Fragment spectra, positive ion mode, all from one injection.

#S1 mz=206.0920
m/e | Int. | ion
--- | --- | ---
206.092 | 100 | C10H12N3O2+ precursor
189.066 | 15 | C10H9N2O2+ (loss of NH3)
188.081 | 5 | C10H10N3O+ (loss of H2O)
188.034 | 43 | 
178.098 | 3 | C9H12N3O+ (loss of CO)
177.089 | 4 | 
177.066 | 14 | C9H9N2O2+ (loss of CH3N)
164.033 | 3 | 
161.096 | 4 | 
161.059 | 3 | 
149.071 | 5 | C8H9N2O+ (loss of C2H3NO)
147.116 | 3 | 
147.080 | 3 | 
138.055 | 59 | C7H8NO2+ (loss of C3H4N2)
135.044 | 9 | C8H7O2+ (loss of C2H5N3)
133.065 | 4 | C9H9O+ (loss of CH3N3O)
116.052 | 3 | 
113.034 | 5 | C4H5N2O2+ (loss of C6H7N)
110.060 | 6 | C6H8NO+ (loss of C4H4N2O)
109.028 | 6 | C6H5O2+ (loss of C4H7N3)
106.086 | 35 | 
99.044 | 3 | C5H7O2+
97.028 | 6 | C5H5O2+
93.070 | 5 | C7H9+
85.028 | 4 | C4H5O2+
81.033 | 3 | C5H5O+
69.045 | 18 | C3H5N2+
69.034 | 4 | C4H5O+
ID: C10H12N3O2+; most likely C10H11N3O2 as [M+H]+. No structure assigned. RT 24 s.

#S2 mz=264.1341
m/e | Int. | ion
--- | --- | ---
245.226 | 20 | 
203.106 | 10 | 
180.077 | 12 | C8H10N3O2+ (loss of C5H8O)
168.078 | 24 | C9H12O3+•
163.050 | 100 | C8H7N2O2+
161.132 | 7 | C12H17+
149.132 | 9 | C11H17+
147.117 | 9 | C11H15+
139.039 | 11 | C7H7O3+
135.117 | 8 | C10H15+
133.101 | 11 | C10H13+
123.117 | 11 | C9H15+
121.101 | 11 | 
121.039 | 31 | C6H5N2O+
120.080 | 9 | C8H10N+
119.085 | 8 | C9H11+
116.070 | 8 | C5H10NO2+
109.101 | 20 | C8H13+
107.085 | 7 | C8H11+
102.091 | 7 | C5H12NO+
95.085 | 32 | C7H11+
93.070 | 9 | C7H9+
83.085 | 7 | C6H11+
81.070 | 33 | C6H9+
72.081 | 7 | C4H10N+
69.070 | 9 | C5H9+
67.054 | 16 | C5H7+
57.070 | 18 | C4H9+
ID: Ion formula probably C13H18N3O3+. Another ion of the same compound would help confirm this. RT 126 s.

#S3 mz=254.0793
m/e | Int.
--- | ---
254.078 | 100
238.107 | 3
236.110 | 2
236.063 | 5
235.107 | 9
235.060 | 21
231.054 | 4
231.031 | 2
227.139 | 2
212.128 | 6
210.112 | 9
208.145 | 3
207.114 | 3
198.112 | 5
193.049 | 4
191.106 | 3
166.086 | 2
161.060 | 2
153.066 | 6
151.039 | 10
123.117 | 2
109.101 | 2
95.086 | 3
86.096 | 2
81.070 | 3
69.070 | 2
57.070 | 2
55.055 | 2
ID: Fragments with one fitting formula: 166.086 C9H12NO2+, 95.086 C7H11+, 86.096 C5H12N+, 81.070 C6H9+, 69.070 C5H9+, 57.070 C4H9+, 55.055 C4H7+. No confident formula. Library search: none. RT 174 s.

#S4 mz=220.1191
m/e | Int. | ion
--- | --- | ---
203.070 | 18 | 
202.084 | 9 | 
201.164 | 10 | 
191.070 | 12 | 
177.090 | 8 | 
177.054 | 7 | 
175.075 | 13 | 
173.132 | 6 | 
164.056 | 37 | C6H6N5O+ (loss of C4H8)
161.133 | 7 | 
160.076 | 8 | 
159.117 | 18 | 
152.057 | 100 | C5H6N5O+ (loss of C5H8)
147.081 | 6 | 
145.101 | 10 | 
137.060 | 21 | 
131.086 | 7 | 
123.081 | 9 | 
121.101 | 6 | 
120.044 | 13 | C7H6NO+
119.085 | 7 | 
109.101 | 11 | 
107.085 | 7 | 
105.070 | 7 | 
95.086 | 9 | C7H11+
81.070 | 8 | C6H9+
69.071 | 18 | C5H9+
56.966 | 8 | 
ID: C10H14N5O+; most likely C10H13N5O as [M+H]+. No structure assigned. A better scan would help confirm this. RT 192 s.
Chance of each structure for C10H13N5O [M+H]+: 8-oxo-isopentenyladenine, CC(C)=CCNc1ncnc2[nH]c(=O)[nH]c12: 38% | 6-(3-methylbut-2-enylimino)-3,5-dihydropurin-2-one, CC(C)=CCN=C1NC(=O)NC2=NC=NC21: 16% | not listed: 46%

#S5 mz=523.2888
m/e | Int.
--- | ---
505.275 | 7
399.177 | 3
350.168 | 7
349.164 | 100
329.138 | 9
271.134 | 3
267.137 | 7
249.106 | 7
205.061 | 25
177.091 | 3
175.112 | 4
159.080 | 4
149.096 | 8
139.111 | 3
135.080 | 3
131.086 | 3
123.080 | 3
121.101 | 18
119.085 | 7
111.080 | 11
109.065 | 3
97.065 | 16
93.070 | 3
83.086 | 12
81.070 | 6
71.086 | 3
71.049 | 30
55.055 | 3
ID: Fragments with one fitting formula: 149.096 C10H13O+, 119.085 C9H11+, 111.080 C7H11O+, 97.065 C6H9O+, 83.086 C6H11+, 81.070 C6H9+, 71.049 C4H7O+. No confident formula. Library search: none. RT 203 s.

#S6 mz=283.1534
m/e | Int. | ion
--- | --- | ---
265.142 | 23 | C15H21O4+ (loss of H2O)
261.042 | 68 | 
260.087 | 32 | 
247.132 | 44 | C15H19O3+ (loss of 2 H2O)
243.031 | 6 | 
242.076 | 9 | 
230.125 | 9 | 
229.122 | 100 | C15H17O2+ (loss of 3 H2O)
219.065 | 10 | 
211.111 | 25 | C15H15O+ (loss of H8O4)
201.127 | 21 | C14H17O+ (loss of CH6O4)
193.101 | 7 | C15H13+ (loss of H10O5)
183.117 | 9 | C14H15+
165.091 | 7 | C10H13O2+
147.080 | 14 | C10H11O+
137.060 | 98 | C8H9O2+
135.080 | 9 | C9H11O+
109.065 | 48 | C7H9O+
97.101 | 8 | C7H13+
97.065 | 10 | C6H9O+
95.085 | 9 | C7H11+
95.049 | 7 | C6H7O+
93.070 | 6 | C7H9+
83.085 | 9 | C6H11+
81.070 | 16 | C6H9+
71.086 | 8 | C5H11+
69.070 | 9 | C5H9+
57.070 | 9 | C4H9+
ID: C15H23O5+; most likely C15H22O5 as [M+H]+. No structure assigned. RT 206 s.

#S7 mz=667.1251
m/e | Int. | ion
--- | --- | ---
346.061 | 12 | 
345.057 | 100 | C15H14NaO8+
327.047 | 9 | C15H12NaO7+
313.068 | 24 | C15H14NaO6+
195.098 | 3 | 
ID: Ion formula probably C30H28NaO16+. Another ion of the same compound would help confirm this. RT 214 s.

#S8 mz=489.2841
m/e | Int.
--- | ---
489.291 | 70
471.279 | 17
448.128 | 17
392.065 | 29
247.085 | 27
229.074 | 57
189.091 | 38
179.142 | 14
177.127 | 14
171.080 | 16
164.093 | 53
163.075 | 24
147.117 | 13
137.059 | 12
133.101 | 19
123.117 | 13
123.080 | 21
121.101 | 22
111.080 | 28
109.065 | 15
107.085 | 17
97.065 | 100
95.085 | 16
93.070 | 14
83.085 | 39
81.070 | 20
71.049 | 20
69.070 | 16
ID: Fragments with one fitting formula: 164.093 C7H10N5+, 147.117 C11H15+, 133.101 C10H13+, 123.117 C9H15+, 123.080 C8H11O+, 111.080 C7H11O+, 109.065 C7H9O+, 107.085 C8H11+, 97.065 C6H9O+, 95.085 C7H11+, 93.070 C7H9+, 83.085 C6H11+, 81.070 C6H9+, 71.049 C4H7O+, 69.070 C5H9+. No confident formula. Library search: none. RT 219 s.

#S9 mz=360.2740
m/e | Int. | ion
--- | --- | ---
344.058 | 19 | 
343.266 | 13 | 
343.150 | 9 | 
343.081 | 15 | 
342.263 | 100 | C19H36NO4+ (loss of H2O)
342.096 | 7 | 
342.044 | 11 | 
328.248 | 11 | C18H34NO4+ (loss of CH4O)
326.047 | 7 | 
314.102 | 6 | 
297.073 | 7 | 
296.091 | 16 | 
287.091 | 8 | 
281.081 | 6 | 
274.053 | 6 | 
269.080 | 25 | 
255.214 | 5 | 
254.211 | 63 | C15H28NO2+
245.080 | 7 | 
241.085 | 8 | 
172.133 | 13 | C9H18NO2+
171.138 | 28 | C10H19O2+
154.122 | 10 | C9H16NO+
135.080 | 5 | C9H11O+
109.101 | 5 | C8H13+
83.085 | 6 | C6H11+
81.070 | 6 | C6H9+
69.070 | 5 | C5H9+
ID: C19H38NO5+; most likely C19H37NO5 as [M+H]+. No structure assigned. A better scan would help confirm this. RT 219 s.

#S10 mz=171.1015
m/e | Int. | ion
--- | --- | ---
171.100 | 20 | C9H15O3+ precursor
153.091 | 83 | C9H13O2+ (loss of H2O)
153.055 | 11 | 
148.977 | 27 | 
148.018 | 18 | 
136.084 | 8 | 
135.080 | 100 | C9H11O+ (loss of 2 H2O)
130.966 | 9 | 
130.050 | 8 | 
130.008 | 8 | 
125.096 | 15 | C8H13O+ (loss of CH2O2)
125.060 | 21 | C7H9O2+ (loss of C2H6O)
111.080 | 50 | C7H11O+ (loss of C2H4O2)
111.044 | 14 | C6H7O2+ (loss of C3H8O)
109.101 | 13 | C8H13+ (loss of CH2O3)
107.085 | 60 | C8H11+ (loss of CH2O2 + H2O)
100.112 | 9 | 
97.065 | 9 | C6H9O+ (loss of C3H6O2)
95.049 | 23 | C6H7O+ (loss of C3H8O2)
93.070 | 68 | C7H9+ (loss of C2H6O3)
89.071 | 82 | 
83.085 | 36 | C6H11+ (loss of C3H4O3)
81.070 | 8 | C6H9+ (loss of C3H6O3)
79.054 | 16 | C6H7+ (loss of C3H8O3)
72.044 | 43 | 
69.070 | 10 | C5H9+
67.054 | 11 | C5H7+
55.054 | 11 | C4H7+
ID: C9H15O3+; most likely C9H14O3 as [M+H]+. No structure assigned. RT 228 s.

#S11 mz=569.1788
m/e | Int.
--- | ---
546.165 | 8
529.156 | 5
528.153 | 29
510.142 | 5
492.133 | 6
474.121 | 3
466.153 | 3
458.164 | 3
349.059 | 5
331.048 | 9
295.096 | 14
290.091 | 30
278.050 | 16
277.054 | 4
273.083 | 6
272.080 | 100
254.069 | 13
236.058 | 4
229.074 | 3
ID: Formula candidates: C25H33N2O11S+, score 0.33. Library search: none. RT 236 s.

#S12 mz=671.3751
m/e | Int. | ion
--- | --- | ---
351.214 | 4 | 
348.185 | 10 | 
347.182 | 100 | C18H28NaO5+
330.175 | 10 | 
329.172 | 93 | C18H26NaO4+
ID: Ion formula probably C36H56NaO10+. RT 255 s.

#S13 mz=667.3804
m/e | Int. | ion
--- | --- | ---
448.129 | 5 | 
392.066 | 4 | 
361.198 | 12 | C19H30NaO5+
330.175 | 11 | 
329.172 | 100 | C18H26NaO4+
ID: C37H56NaO9+; most likely C37H56O9 as [M+Na]+. No structure assigned. RT 290 s.

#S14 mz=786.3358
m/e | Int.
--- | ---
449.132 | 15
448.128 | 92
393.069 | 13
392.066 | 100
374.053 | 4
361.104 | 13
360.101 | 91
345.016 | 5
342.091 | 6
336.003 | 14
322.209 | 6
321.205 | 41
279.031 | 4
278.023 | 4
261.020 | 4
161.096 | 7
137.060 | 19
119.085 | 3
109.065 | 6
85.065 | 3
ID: Fragments with one fitting formula: 137.060 C8H9O2+, 109.065 C7H9O+. No confident formula. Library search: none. RT 290 s.

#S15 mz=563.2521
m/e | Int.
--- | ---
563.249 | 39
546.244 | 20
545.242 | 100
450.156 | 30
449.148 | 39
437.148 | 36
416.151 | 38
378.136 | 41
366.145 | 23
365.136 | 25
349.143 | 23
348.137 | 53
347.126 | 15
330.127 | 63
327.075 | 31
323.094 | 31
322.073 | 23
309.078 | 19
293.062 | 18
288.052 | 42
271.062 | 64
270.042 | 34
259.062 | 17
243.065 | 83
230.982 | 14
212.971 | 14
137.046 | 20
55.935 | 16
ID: Mass differences fit H2O to 545.242. Formula candidates: C28H32FN8O4+, score 0.81; C27H39N4O7S+, score 0.19. If right, neutral C28H31FN8O4, [M+H]+. Under C28H32FN8O4+: peaks explained: 545.242 C28H30FN8O3+, 450.156 C23H21FN5O4+, 449.148 C21H18FN8O3+, 437.148 C20H18FN8O3+, 378.136 C20H17FN5O2+, 348.137 C18H15FN7+, 347.126 C15H16FN6O3+, 323.094 C17H12FN4O2+, 322.073 C16H9FN5O2+, 309.078 C16H10FN4O2+, 288.052 C12H7FN5O3+, 243.065 C14H11O4+, 137.046 C5H5N4O+. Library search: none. RT 302 s.

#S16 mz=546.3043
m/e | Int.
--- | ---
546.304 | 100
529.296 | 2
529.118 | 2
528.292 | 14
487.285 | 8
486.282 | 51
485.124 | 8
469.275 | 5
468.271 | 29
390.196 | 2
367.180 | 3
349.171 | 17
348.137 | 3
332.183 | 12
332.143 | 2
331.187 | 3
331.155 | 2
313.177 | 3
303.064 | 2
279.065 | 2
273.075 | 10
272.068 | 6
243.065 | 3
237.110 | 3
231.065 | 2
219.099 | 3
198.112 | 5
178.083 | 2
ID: Formula candidates: C28H45NNaO8+, score 0.29. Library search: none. RT 307 s.

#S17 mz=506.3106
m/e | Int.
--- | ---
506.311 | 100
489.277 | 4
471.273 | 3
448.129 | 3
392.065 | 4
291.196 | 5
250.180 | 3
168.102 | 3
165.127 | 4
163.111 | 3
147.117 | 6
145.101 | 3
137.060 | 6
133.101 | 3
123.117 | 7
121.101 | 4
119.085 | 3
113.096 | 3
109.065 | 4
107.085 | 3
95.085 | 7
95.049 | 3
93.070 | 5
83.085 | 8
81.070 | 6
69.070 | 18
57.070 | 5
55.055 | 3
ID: Mass differences fit H2O + NH3 to 471.273. Formula candidates: C28H44NO7+, score 0.55. Under C28H44NO7+: assigned ions: 471.273 C28H39O6+, 291.196 C18H27O3+, 250.180 C15H24NO2+, 168.102 C9H14NO2+, 165.127 C11H17O+, 163.111 C11H15O+, 147.117 C11H15+, 145.101 C11H13+, 137.060 C8H9O2+, 133.101 C10H13+, 123.117 C9H15+, 119.085 C9H11+, 113.096 C7H13O+, 109.065 C7H9O+, 107.085 C8H11+, 95.085 C7H11+, 95.049 C6H7O+, 93.070 C7H9+, 83.085 C6H11+, 81.070 C6H9+, 69.070 C5H9+, 57.070 C4H9+, 55.055 C4H7+. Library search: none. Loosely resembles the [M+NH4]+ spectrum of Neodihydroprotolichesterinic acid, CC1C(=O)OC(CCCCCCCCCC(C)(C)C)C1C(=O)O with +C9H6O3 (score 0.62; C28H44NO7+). RT 319 s.

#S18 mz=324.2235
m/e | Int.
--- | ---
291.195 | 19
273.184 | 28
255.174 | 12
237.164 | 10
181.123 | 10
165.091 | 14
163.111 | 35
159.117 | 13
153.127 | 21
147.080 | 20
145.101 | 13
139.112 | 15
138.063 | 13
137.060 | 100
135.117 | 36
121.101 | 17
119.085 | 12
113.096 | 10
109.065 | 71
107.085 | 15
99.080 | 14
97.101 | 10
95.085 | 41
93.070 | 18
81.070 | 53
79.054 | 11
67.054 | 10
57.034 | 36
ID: Fragments with one fitting formula: 119.085 C9H11+, 113.096 C7H13O+, 109.065 C7H9O+, 107.085 C8H11+, 99.080 C6H11O+, 97.101 C7H13+, 95.085 C7H11+, 93.070 C7H9+, 81.070 C6H9+, 79.054 C6H7+, 67.054 C5H7+, 57.034 C3H5O+. No confident formula. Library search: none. RT 334 s.

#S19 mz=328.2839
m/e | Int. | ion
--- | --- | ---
328.284 | 100 | C19H38NO3+ precursor
311.203 | 13 | 
293.192 | 3 | 
275.201 | 4 | 
269.267 | 6 | 
268.263 | 54 | C17H34NO+ (loss of C2H4O2)
253.998 | 4 | 
175.096 | 6 | 
140.115 | 2 | 
139.111 | 4 | C9H15O+
127.057 | 6 | 
123.117 | 4 | C9H15+
121.101 | 4 | 
111.117 | 4 | C8H15+
109.101 | 10 | C8H13+
107.085 | 3 | C8H11+
100.076 | 34 | C5H10NO+
97.101 | 6 | C7H13+
95.085 | 13 | C7H11+
93.070 | 3 | C7H9+
88.076 | 4 | C4H10NO+
83.085 | 10 | C6H11+
81.070 | 13 | C6H9+
69.070 | 11 | C5H9+
67.054 | 5 | C5H7+
62.060 | 7 | C2H8NO+
57.070 | 3 | C4H9+
55.055 | 4 | C4H7+
ID: Ion formula probably C19H38NO3+. RT 345 s.

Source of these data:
Sample origin: Alternaria
Acquired on: Q Exactive
Study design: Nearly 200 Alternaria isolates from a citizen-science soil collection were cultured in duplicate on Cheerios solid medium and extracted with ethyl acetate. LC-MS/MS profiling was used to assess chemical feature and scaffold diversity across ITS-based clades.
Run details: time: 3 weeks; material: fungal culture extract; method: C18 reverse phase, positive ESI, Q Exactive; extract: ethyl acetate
Dataset: Chemical and Genetic Fungal Diversity
